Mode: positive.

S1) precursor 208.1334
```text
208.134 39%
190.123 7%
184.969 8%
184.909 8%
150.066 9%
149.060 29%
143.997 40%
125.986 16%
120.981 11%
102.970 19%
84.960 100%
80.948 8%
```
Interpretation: Tentative composition C12H18NO2+. Some main peaks are unassigned, so the spectrum may be mixed. It comes off at 1.5 min.

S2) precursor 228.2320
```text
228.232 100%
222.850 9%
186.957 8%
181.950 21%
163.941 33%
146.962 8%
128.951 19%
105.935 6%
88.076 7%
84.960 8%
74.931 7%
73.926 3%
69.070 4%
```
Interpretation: Likely inorganic or metal-containing ion. It comes off at 1.5 min.

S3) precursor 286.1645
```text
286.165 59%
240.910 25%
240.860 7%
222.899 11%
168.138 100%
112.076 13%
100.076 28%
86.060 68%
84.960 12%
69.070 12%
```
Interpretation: Low-mass fragments fit 168.138 C10H18NO+, 112.076 C6H10NO+, 100.076 C5H10NO+, 86.060 C4H8NO+, 69.070 C5H9+. Tentative formulas, best first: C14H24NO5+ (59% of fragment height). It comes off at 1.5 min.

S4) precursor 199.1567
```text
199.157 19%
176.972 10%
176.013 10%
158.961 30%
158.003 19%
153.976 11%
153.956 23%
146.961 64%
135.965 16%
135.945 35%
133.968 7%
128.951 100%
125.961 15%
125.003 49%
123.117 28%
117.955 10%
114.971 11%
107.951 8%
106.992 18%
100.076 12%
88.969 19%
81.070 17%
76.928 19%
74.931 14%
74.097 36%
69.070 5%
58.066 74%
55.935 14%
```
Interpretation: Low-mass fragments fit 123.117 C9H15+, 100.076 C5H10NO+, 74.097 C4H12N+, 58.066 C3H8N+. It comes off at 1.6 min.

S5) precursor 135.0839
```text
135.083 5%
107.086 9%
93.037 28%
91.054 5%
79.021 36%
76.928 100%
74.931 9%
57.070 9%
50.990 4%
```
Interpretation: Tentative composition C6H15OS+. Some main peaks are unassigned, so the spectrum may be mixed. It comes off at 1.6 min.

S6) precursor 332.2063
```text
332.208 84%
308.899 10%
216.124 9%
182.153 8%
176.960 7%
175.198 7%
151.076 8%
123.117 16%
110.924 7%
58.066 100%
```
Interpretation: Tentative composition C16H30NO6+. This scan alone may not settle the call. It comes off at 1.6 min.
Assigned peaks: 332.208: C16H30NO6+ (precursor); 216.124: C10H18NO4+; 151.076: C9H11O2+; 123.117: C9H15+; 58.066: C3H8N+

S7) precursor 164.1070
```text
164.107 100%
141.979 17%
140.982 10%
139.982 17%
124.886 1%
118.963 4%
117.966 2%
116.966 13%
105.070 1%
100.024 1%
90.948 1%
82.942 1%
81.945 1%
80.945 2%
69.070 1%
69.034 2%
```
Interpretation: Tentative composition C10H14NO+. It comes off at 1.6 min.

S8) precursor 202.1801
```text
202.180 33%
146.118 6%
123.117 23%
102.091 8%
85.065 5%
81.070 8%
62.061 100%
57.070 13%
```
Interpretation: Likely 4-Hydroxy-1-(2-hydroxyethyl)-2,2,6,6-tetramethylpiperidine, CC1(C)CC(O)CC(C)(C)N1CCO (C11H23NO2, [M+H]+). It comes off at 1.5 min.
Ranked candidates for C11H23NO2 [M+H]+: 4-Hydroxy-1-(2-hydroxyethyl)-2,2,6,6-tetramethylpiperidine, CC1(C)CC(O)CC(C)(C)N1CCO: 85%; not listed: 15%
Assigned peaks: 202.180: C11H24NO2+ (precursor); 146.118: C7H16NO2+; 123.117: C9H15+; 102.091: C5H12NO+; 85.065: C5H9O+; 81.070: C6H9+; 62.061: C2H8NO+; 57.070: C4H9+

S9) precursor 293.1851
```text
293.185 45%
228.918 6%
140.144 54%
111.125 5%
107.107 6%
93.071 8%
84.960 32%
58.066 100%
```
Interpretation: Low-mass fragments fit 140.144 C9H18N+, 58.066 C3H8N+. It comes off at 1.6 min.

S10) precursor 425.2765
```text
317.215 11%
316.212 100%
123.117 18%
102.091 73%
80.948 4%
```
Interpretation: Low-mass fragments fit 123.117 C9H15+, 102.091 C5H12NO+. Tentative formulas, best first: C21H37N4O5+ (70% of fragment height). It comes off at 1.6 min.

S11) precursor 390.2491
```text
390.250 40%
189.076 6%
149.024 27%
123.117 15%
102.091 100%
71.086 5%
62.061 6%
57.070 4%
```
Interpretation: Ion C19H36NO7+, likely [M+H]+ of C19H35NO7; structure open. It comes off at 1.6 min.
Ranked candidates for C19H35NO7 [M+H]+: CC1(C)CC(OC(=O)CCC(=O)OCCOCCO)CC(C)(C)N1CCO (in silico): 16%; not listed: 84%
Assigned peaks: 390.250: C19H36NO7+ (precursor); 189.076: C8H13O5+; 149.024: C8H5O3+; 123.117: C9H15+; 102.091: C5H12NO+; 71.086: C5H11+; 62.061: C2H8NO+; 57.070: C4H9+

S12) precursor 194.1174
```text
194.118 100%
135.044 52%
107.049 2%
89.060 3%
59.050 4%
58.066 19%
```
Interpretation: Ion C11H16NO2+, likely [M]+ of C11H16NO2; structure open. It comes off at 1.6 min.
Ranked candidates for C11H16NO2 [M]+: (4-carboxyphenyl)methyl-trimethylazanium, C[N+](C)(C)Cc1ccc(C(=O)O)cc1: 57%; (3-carboxyphenyl)methyl-trimethylazanium, C[N+](C)(C)Cc1cccc(C(=O)O)c1: 6%; not listed: 37%
Assigned peaks: 194.118: C11H16NO2+ (precursor); 135.044: C8H7O2+; 107.049: C7H7O+; 59.050: C3H7O+; 58.066: C3H8N+

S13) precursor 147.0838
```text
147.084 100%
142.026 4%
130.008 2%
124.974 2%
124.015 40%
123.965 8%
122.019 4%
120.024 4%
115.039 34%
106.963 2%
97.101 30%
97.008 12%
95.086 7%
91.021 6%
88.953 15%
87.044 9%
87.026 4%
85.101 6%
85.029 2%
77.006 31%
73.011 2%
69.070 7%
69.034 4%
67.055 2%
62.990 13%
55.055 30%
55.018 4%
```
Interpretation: Ion C7H15OS+, likely [M+H]+ of C7H14OS; structure open. It comes off at 1.6 min.
Assigned peaks: 147.084: C7H15OS+ (precursor); 97.101: C7H13+; 95.086: C7H11+; 91.021: C3H7OS+; 87.026: C4H7S+; 85.101: C6H13+; 77.006: C2H5OS+; 73.011: C3H5S+; 69.070: C5H9+; 69.034: C4H5O+; 67.055: C5H7+; 62.990: CH3OS+; 55.055: C4H7+; 55.018: C3H3O+

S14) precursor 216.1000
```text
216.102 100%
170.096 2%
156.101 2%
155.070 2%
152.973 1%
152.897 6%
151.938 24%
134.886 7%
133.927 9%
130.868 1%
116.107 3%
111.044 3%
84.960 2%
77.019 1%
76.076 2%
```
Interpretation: Low-mass fragments fit 170.096 C12H12N+, 155.070 C8H11O3+, 111.044 C6H7O2+, 76.076 C3H10NO+. It comes off at 1.6 min.

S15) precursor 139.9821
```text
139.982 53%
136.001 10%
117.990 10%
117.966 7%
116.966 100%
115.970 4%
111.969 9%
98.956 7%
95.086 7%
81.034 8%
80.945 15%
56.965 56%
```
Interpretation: Likely inorganic or metal-containing ion. It comes off at 1.7 min.

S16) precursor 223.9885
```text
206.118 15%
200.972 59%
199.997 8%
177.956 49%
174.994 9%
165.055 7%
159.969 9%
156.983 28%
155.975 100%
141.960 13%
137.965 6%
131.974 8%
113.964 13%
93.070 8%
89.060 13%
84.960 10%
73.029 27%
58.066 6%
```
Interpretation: Likely inorganic or metal-containing ion. It comes off at 1.6 min.

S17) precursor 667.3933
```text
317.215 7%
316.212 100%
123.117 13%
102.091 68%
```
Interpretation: Low-mass fragments fit 123.117 C9H15+, 102.091 C5H12NO+. It comes off at 1.6 min.

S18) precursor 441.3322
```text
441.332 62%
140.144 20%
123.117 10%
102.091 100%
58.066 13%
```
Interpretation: Ion C24H45N2O5+, likely [M+H]+ of C24H44N2O5; structure open. It comes off at 1.6 min.
Ranked candidates for C24H44N2O5 [M+H]+: CC1(C)CC(OC(=O)CCC(=O)OC2CC(C)(C)N(CCO)C(C)(C)C2)CC(C)(C)N1 (in silico): 16%; not listed: 84%
Assigned peaks: 441.332: C24H45N2O5+ (precursor); 140.144: C9H18N+; 123.117: C9H15+; 102.091: C5H12NO+; 58.066: C3H8N+

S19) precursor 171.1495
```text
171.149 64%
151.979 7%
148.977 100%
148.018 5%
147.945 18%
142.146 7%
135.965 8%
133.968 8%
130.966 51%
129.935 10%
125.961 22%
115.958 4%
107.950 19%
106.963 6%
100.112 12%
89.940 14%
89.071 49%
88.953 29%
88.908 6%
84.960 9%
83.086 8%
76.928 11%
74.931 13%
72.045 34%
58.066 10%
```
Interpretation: Tentative composition C9H19N2O+. Some main peaks are unassigned, so the spectrum may be mixed. It comes off at 1.7 min.

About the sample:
Source given for the study: environmental samples
MS platform: Q Exactive
Preparation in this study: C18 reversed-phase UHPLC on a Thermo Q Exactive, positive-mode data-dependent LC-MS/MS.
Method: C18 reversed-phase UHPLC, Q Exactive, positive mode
Study: EMP 500 Metabolomics
